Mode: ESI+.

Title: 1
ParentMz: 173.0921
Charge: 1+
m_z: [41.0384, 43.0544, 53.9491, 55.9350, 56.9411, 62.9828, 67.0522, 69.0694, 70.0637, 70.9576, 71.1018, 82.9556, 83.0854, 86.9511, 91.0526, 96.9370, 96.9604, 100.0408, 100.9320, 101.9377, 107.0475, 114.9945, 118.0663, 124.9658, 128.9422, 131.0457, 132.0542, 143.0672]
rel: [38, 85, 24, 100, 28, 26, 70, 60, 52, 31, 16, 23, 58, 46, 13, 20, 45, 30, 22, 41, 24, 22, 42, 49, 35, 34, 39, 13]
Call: Losses from the precursor: C3H6 to 131.0457. By mass alone: 83.0854 C6H11+, 69.0694 C5H9+, 43.0544 C3H7+, 41.0384 C3H5+. No formula scored well. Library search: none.

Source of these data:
Species: Homo sapiens
Mass spectrometer: 6545 Q-TOF LC/MS
Project: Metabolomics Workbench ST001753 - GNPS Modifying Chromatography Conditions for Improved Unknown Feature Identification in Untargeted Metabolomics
